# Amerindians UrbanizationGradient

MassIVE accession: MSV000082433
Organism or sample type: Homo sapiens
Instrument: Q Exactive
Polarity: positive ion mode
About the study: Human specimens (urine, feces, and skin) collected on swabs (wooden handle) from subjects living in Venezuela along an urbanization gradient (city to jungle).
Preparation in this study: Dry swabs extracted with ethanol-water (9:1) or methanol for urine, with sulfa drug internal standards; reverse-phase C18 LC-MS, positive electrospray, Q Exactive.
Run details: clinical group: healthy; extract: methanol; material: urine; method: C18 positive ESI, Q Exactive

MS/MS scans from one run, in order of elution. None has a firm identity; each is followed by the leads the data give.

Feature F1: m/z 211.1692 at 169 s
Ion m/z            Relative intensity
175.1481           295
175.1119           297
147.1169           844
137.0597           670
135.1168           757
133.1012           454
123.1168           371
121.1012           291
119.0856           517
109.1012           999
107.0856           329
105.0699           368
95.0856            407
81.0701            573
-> C13H23O2+; most likely C13H22O2 as [M+H]+. No structure assigned. (p = 0.79).
Peak formulas, by exact mass: m/z 81.0701 C6H9+; m/z 95.0856 C7H11+; m/z 105.0699 C8H9+; m/z 107.0856 C8H11+; m/z 109.1012 C8H13+; m/z 121.1012 C9H13+ (C4H10O2 lost); m/z 123.1168 C9H15+ (C4H8O2 lost); m/z 133.1012 C10H13+ (C3H10O2 lost); m/z 135.1168 C10H15+ (C3H8O2 lost); m/z 147.1169 C11H15+ (C2H8O2 lost); m/z 175.1481 C13H19+ (2 H2O lost)

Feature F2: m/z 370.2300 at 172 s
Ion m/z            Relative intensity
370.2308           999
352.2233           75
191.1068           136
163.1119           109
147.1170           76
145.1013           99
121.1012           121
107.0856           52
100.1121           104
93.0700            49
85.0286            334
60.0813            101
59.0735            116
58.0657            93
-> Small ions: 147.1170 C11H15+, 145.1013 C11H13+, 121.1012 C9H13+, 107.0856 C8H11+, 100.1121 C6H14N+, 93.0700 C7H9+, 85.0286 C4H5O2+, 60.0813 C3H10N+, 58.0657 C3H8N+. Commonly read as 85.0286 (the acylcarnitine marker), though other structures fit. Formula: undetermined. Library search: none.

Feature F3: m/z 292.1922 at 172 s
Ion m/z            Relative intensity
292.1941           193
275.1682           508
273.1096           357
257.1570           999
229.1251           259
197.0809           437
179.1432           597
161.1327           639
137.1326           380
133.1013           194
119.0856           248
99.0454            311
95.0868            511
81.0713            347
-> Small ions: 161.1327 C12H17+, 137.1326 C10H17+, 133.1013 C10H13+, 119.0856 C9H11+. Formula: undetermined. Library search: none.

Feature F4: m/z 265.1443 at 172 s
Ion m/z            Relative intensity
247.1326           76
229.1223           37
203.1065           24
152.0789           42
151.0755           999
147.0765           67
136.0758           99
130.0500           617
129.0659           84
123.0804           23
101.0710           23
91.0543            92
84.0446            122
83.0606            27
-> Tentatively Gamma-CEHC, Cc1c(O)cc2c(c1C)OC(C)(CCC(=O)O)CC2 or a related isomer (C15H20O4, [M+H]+). (p = 0.54).
Candidates for C15H20O4 [M+H]+, with the chance of each: Gamma-CEHC, Cc1c(O)cc2c(c1C)OC(C)(CCC(=O)O)CC2 30%; Cc1cc(O)c(C)c2c1OC(C)(CCC(=O)O)CC2 9%; none of these 61%
Peak formulas, by exact mass: m/z 91.0543 C7H7+; m/z 151.0755 C9H11O2+; m/z 247.1326 C15H19O3+ (H2O lost)

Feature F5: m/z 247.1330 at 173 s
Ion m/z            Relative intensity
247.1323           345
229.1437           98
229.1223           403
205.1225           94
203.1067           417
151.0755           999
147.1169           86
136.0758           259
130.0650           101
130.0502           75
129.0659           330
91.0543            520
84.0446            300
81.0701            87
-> Tentatively Gamma-CEHC, Cc1c(O)cc2c(c1C)OC(C)(CCC(=O)O)CC2 or a related isomer (C15H20O4, [M+H-H2O]+). (p = 0.52).
Candidates for C15H20O4 [M+H-H2O]+, with the chance of each: Gamma-CEHC, Cc1c(O)cc2c(c1C)OC(C)(CCC(=O)O)CC2 24%; Cc1cc(O)c(C)c2c1OC(C)(CCC(=O)O)CC2 12%; Cc1cc2c(c(C)c1O)CCC(C)(CCC(=O)O)O2 9%; none of these 55%
Peak formulas, by exact mass: m/z 81.0701 C6H9+; m/z 91.0543 C7H7+; m/z 147.1169 C11H15+; m/z 151.0755 C9H11O2+ (C6H8O lost); m/z 203.1067 C13H15O2+ (C2H4O lost); m/z 205.1225 C13H17O2+ (C2H2O lost); m/z 229.1223 C15H17O2+ (H2O lost); m/z 247.1323 precursor

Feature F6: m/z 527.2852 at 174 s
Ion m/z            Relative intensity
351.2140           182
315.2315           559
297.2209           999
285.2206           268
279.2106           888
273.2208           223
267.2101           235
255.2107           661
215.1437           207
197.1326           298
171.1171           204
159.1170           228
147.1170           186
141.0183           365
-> C27H43O10+; most likely C27H42O10 as [M+H]+. No structure assigned. Likely class: Steroids and steroid derivatives. (p = 0.88).
Peak formulas, by exact mass: m/z 141.0183 C6H5O4+; m/z 147.1170 C11H15+; m/z 159.1170 C12H15+; m/z 171.1171 C13H15+; m/z 197.1326 C15H17+; m/z 215.1437 C15H19O+; m/z 255.2107 C19H27+; m/z 267.2101 C20H27+; m/z 273.2208 C19H29O+; m/z 279.2106 C21H27+; m/z 285.2206 C20H29O+; m/z 297.2209 C21H29O+; m/z 315.2315 C21H31O2+

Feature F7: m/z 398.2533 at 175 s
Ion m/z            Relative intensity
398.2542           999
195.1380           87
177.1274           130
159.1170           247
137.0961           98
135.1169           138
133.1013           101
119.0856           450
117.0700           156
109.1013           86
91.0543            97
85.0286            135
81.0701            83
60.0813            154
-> C21H36NO6+; most likely C21H35NO6 as [M+H]+. No structure assigned. (p = 0.76).
Peak formulas, by exact mass: m/z 60.0813 C3H10N+; m/z 81.0701 C6H9+; m/z 85.0286 C4H5O2+; m/z 91.0543 C7H7+; m/z 109.1013 C8H13+; m/z 117.0700 C9H9+; m/z 119.0856 C9H11+; m/z 133.1013 C10H13+; m/z 135.1169 C10H15+; m/z 137.0961 C9H13O+; m/z 159.1170 C12H15+; m/z 177.1274 C12H17O+; m/z 195.1380 C12H19O2+; m/z 398.2542 precursor

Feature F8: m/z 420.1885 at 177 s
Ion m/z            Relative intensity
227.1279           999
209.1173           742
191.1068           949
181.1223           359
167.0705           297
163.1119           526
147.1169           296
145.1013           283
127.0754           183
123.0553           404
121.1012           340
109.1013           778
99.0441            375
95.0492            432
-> C18H30NO10+; most likely C18H26O10 as [M+NH4]+. No structure assigned. This scan alone may not settle the call. (p = 0.86).
Peak formulas, by exact mass: m/z 95.0492 C6H7O+; m/z 99.0441 C5H7O2+; m/z 109.1013 C8H13+; m/z 121.1012 C9H13+; m/z 127.0754 C7H11O2+; m/z 145.1013 C11H13+; m/z 147.1169 C11H15+; m/z 163.1119 C11H15O+; m/z 167.0705 C9H11O3+; m/z 181.1223 C11H17O2+; m/z 191.1068 C12H15O2+; m/z 209.1173 C12H17O3+; m/z 227.1279 C12H19O4+

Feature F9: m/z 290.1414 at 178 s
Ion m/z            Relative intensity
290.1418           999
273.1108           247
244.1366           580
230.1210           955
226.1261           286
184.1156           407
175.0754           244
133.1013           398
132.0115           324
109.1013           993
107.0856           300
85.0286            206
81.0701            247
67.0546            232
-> Best ion formula, uncertain: C13H24NO4S+. (p = 0.71).
Peak formulas, by exact mass: m/z 67.0546 C5H7+; m/z 81.0701 C6H9+; m/z 85.0286 C4H5O2+; m/z 107.0856 C8H11+; m/z 109.1013 C8H13+; m/z 132.0115 C4H6NO2S+; m/z 133.1013 C10H13+; m/z 175.0754 C11H11O2+; m/z 184.1156 C10H18NS+; m/z 226.1261 C12H20NOS+ (CH2O2 + H2O lost); m/z 230.1210 C11H20NO2S+ (C2H4O2 lost); m/z 244.1366 C12H22NO2S+ (CH2O2 lost); m/z 290.1418 precursor

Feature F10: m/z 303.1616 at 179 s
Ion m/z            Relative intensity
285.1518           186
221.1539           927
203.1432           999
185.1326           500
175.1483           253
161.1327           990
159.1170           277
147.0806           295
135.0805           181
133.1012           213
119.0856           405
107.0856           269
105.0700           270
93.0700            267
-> Losses from the precursor: H2O to 285.1518. Tentative formulas, best first: C15H27O4S+ (100% of fragment height). The first would be C15H26O4S as [M+H]+. Under C15H27O4S+: fragments: 285.1518 C15H25O3S+, 221.1539 C14H21O2+, 203.1432 C14H19O+, 185.1326 C14H17+, 175.1483 C13H19+, 161.1327 C12H17+, 159.1170 C12H15+, 147.0806 C10H11O+, 135.0805 C9H11O+, 133.1012 C10H13+, 119.0856 C9H11+, 107.0856 C8H11+, 105.0700 C8H9+, 93.0700 C7H9+. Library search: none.

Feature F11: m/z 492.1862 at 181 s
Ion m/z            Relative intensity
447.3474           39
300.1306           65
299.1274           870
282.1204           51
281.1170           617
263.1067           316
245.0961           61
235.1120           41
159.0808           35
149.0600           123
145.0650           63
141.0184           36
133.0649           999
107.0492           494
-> Tentatively Enterolactone 3''-glucuronide, O=C1OCC(Cc2cccc(OC3OC(C(=O)O)C(O)C(O)C3O)c2)C1Cc1cccc(O)c1 or a related isomer (C24H26O10, [M+NH4]+). Likely class: Lignan glycosides. (p = 0.52).
Candidates for C24H26O10 [M+NH4]+, with the chance of each: Enterolactone 3''-glucuronide, O=C1OCC(Cc2cccc(OC3OC(C(=O)O)C(O)C(O)C3O)c2)C1Cc1cccc(O)c1 26%; Enterolactone 3'-glucuronide, O=C1OCC(Cc2cccc(O)c2)C1Cc1cccc(OC2OC(C(=O)O)C(O)C(O)C2O)c1 24%; none of these 50%
Peak formulas, by exact mass: m/z 107.0492 C7H7O+; m/z 133.0649 C9H9O+; m/z 145.0650 C10H9O+; m/z 149.0600 C9H9O2+; m/z 235.1120 C17H15O+; m/z 245.0961 C18H13O+; m/z 263.1067 C18H15O2+; m/z 281.1170 C18H17O3+; m/z 299.1274 C18H19O4+

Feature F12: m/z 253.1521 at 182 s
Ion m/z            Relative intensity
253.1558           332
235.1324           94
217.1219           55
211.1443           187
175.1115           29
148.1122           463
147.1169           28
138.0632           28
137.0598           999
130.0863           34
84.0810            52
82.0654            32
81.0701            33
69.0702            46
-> Small ions: 84.0810 C5H10N+. Formula: undetermined. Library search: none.

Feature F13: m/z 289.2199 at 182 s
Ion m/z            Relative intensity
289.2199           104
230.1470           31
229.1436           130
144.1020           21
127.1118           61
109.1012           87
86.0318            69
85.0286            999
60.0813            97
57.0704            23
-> C15H30NO4+; most likely C15H26O4 as [M+NH4]+. No structure assigned. What was isolated is the M+1 isotope of that ion. (p = 0.86)

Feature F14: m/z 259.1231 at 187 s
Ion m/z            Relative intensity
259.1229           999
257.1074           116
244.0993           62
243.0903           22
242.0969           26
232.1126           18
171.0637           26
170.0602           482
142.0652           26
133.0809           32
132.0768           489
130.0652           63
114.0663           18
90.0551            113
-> The ion is C18H15N2+. This scan alone may not settle the call.

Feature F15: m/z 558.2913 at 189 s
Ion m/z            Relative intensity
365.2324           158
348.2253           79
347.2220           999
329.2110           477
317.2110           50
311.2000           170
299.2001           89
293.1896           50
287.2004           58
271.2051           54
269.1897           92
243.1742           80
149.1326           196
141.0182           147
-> Tentatively CC12CCC(OC3OC(C(=O)O)C(O)C(O)C3O)CC1CCC1C2C(=O)CC2(C)C1CCC2(O)C(=O)CO or a related isomer (C27H40O11, [M+NH4]+). Likely class: Steroids and steroid derivatives. (p = 0.51).
Candidates for C27H40O11 [M+NH4]+, with the chance of each: CC12CCC(OC3OC(C(=O)O)C(O)C(O)C3O)CC1CCC1C2C(=O)CC2(C)C1CCC2(O)C(=O)CO 27%; CC12CCC(O)CC1CCC1C2C(=O)CC2(C)C1CCC2(O)C(=O)COC1OC(C(=O)O)C(O)C(O)C1O 8%; Tetrahydroaldosterone-3-glucuronide, CC12CCC(OC3OC(C(=O)O)C(O)C(O)C3O)CC1CCC1C2C2CC3(C(O)O2)C(C(=O)CO)CCC13 5%; none of these 60%
Peak formulas, by exact mass: m/z 141.0182 C6H5O4+; m/z 149.1326 C11H17+; m/z 243.1742 C17H23O+; m/z 269.1897 C19H25O+; m/z 271.2051 C19H27O+; m/z 287.2004 C19H27O2+; m/z 293.1896 C21H25O+; m/z 299.2001 C20H27O2+; m/z 317.2110 C20H29O3+; m/z 329.2110 C21H29O3+; m/z 347.2220 C21H31O4+; m/z 365.2324 C21H33O5+
